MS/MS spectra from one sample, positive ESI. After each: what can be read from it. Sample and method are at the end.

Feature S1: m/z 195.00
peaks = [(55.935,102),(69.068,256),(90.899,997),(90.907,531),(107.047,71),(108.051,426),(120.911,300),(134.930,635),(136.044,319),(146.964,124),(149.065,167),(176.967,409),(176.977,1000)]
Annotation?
Likely inorganic or metal-containing ion. A better scan would help confirm this. Confidence 0.78. RT = 197 s

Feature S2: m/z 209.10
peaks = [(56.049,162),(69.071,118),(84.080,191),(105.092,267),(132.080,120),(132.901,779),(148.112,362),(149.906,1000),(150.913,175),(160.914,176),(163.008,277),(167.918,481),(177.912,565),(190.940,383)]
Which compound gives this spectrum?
Likely inorganic or metal-containing ion. A better scan would help confirm this. Confidence 0.78. The spectrum may be mixed. RT = 197 s

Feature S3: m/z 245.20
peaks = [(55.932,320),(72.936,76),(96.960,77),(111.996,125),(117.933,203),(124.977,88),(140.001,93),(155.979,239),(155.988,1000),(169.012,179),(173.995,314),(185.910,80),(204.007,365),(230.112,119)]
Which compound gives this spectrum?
Likely inorganic or metal-containing ion. A better scan would help confirm this. Confidence 0.78. RT = 197 s

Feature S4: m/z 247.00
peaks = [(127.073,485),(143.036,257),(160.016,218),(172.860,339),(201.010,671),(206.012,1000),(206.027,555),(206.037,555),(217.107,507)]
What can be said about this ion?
Likely inorganic or metal-containing ion. A better scan would help confirm this. Confidence 0.78. RT = 197 s

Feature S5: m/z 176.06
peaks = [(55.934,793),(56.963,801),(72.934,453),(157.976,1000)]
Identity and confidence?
Likely inorganic or metal-containing ion. A better scan would help confirm this. Confidence 0.78. RT = 198 s

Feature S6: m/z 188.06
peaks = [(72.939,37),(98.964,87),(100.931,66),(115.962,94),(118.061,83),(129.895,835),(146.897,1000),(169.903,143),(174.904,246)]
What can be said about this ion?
Likely inorganic or metal-containing ion. Confidence 0.80. RT = 198 s

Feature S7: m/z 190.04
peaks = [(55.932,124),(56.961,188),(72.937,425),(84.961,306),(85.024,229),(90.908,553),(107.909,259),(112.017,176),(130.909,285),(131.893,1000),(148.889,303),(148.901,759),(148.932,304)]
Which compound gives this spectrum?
Likely inorganic or metal-containing ion. Confidence 0.80. RT = 198 s

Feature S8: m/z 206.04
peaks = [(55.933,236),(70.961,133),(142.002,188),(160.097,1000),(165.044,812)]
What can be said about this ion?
Likely siloxane background ion. A better scan would help confirm this. Confidence 0.93. The spectrum may be mixed. RT = 198 s

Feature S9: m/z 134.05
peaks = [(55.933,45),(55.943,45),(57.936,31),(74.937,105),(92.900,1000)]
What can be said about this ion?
Likely inorganic or metal-containing ion. Confidence 0.80. RT = 198 s

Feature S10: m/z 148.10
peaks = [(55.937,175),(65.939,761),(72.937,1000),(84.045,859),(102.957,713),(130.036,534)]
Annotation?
Likely inorganic or metal-containing ion. A better scan would help confirm this. Confidence 0.78. RT = 198 s

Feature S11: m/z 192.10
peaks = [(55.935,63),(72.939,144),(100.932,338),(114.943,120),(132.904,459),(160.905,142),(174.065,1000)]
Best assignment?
Likely inorganic or metal-containing ion. A better scan would help confirm this. Confidence 0.78. The spectrum may be mixed. RT = 198 s

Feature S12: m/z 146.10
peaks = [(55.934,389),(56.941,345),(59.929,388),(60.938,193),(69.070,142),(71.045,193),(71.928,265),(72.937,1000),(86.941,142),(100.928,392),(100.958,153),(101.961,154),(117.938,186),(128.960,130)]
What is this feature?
Likely inorganic or metal-containing ion. Confidence 0.80. RT = 198 s

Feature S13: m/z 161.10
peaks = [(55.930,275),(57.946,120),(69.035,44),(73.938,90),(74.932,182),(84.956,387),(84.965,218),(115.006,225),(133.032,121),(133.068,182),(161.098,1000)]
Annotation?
Likely inorganic or metal-containing ion. A better scan would help confirm this. Confidence 0.78. The spectrum may be mixed. RT = 199 s

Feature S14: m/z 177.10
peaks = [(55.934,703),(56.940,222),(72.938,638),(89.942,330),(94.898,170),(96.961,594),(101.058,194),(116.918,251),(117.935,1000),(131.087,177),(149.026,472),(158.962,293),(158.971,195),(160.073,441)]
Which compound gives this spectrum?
Likely inorganic or metal-containing ion. Confidence 0.80. RT = 199 s

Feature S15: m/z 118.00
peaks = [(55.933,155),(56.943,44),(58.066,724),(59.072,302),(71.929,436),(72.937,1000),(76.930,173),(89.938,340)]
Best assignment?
Likely inorganic or metal-containing ion. Confidence 0.80. RT = 199 s

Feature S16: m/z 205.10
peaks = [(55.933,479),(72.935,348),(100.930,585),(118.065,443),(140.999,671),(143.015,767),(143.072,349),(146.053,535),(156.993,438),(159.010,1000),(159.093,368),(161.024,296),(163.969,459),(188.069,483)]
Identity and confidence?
Likely inorganic or metal-containing ion. A better scan would help confirm this. Confidence 0.78. RT = 199 s

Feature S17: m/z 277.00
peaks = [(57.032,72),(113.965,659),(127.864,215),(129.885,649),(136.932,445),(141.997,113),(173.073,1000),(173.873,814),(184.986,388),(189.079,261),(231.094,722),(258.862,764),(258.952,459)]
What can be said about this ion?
Likely inorganic or metal-containing ion. A better scan would help confirm this. Confidence 0.78. RT = 199 s

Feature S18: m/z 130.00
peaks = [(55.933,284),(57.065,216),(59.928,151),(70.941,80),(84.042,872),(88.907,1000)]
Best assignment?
Likely inorganic or metal-containing ion. Confidence 0.80. RT = 199 s

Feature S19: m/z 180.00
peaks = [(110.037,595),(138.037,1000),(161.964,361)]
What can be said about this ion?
Likely inorganic or metal-containing ion. A better scan would help confirm this. Confidence 0.78. RT = 199 s

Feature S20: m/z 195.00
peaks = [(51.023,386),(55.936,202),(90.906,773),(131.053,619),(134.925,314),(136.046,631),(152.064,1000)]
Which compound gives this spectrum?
Likely inorganic or metal-containing ion. A better scan would help confirm this. Confidence 0.78. RT = 199 s

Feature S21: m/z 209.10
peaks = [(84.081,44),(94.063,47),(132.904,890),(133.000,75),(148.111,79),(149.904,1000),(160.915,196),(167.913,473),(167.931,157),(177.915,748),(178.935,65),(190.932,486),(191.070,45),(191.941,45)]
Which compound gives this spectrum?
Likely inorganic or metal-containing ion. Confidence 0.80. The spectrum may be mixed. RT = 199 s

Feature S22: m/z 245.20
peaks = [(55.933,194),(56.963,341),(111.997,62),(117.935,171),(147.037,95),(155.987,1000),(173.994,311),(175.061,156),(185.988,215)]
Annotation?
Likely inorganic or metal-containing ion. A better scan would help confirm this. Confidence 0.78. RT = 199 s

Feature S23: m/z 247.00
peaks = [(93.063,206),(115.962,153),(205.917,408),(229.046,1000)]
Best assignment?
Likely inorganic or metal-containing ion. A better scan would help confirm this. Confidence 0.78. The spectrum may be mixed. RT = 200 s

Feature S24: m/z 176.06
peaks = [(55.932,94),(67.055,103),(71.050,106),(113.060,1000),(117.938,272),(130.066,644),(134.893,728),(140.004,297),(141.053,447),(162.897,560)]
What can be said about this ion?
Likely inorganic or metal-containing ion. A better scan would help confirm this. Confidence 0.78. RT = 200 s

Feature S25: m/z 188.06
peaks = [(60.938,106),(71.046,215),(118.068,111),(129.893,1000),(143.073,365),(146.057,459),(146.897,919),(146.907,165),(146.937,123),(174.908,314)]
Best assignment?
Likely inorganic or metal-containing ion. A better scan would help confirm this. Confidence 0.78. RT = 200 s

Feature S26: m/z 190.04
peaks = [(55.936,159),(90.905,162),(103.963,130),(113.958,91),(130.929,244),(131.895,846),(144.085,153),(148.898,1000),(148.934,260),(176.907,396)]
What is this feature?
Likely inorganic or metal-containing ion. Confidence 0.80. RT = 200 s

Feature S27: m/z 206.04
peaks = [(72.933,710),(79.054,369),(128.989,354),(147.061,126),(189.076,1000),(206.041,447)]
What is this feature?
Likely siloxane background ion. A better scan would help confirm this. Confidence 0.93. RT = 200 s

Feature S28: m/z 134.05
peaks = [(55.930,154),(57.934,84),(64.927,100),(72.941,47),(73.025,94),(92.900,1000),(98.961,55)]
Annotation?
Likely inorganic or metal-containing ion. Confidence 0.80. RT = 200 s

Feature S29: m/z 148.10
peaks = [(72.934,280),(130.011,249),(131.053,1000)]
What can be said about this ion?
Likely inorganic or metal-containing ion. A better scan would help confirm this. Confidence 0.78. RT = 200 s

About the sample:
Source: Mus musculus
Instrument: ABI Sciex 5600 TripleTOF
Study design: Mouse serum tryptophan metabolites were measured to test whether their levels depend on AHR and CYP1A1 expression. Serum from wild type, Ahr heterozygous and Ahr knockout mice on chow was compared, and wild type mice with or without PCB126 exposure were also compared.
Sample metadata: treatment: untreated control; material: serum; genotype: wild type; chromatography: Reversed phase; ACQUITY UPLC BEH C18 (100 x 2.1mm,1.7um)
Study: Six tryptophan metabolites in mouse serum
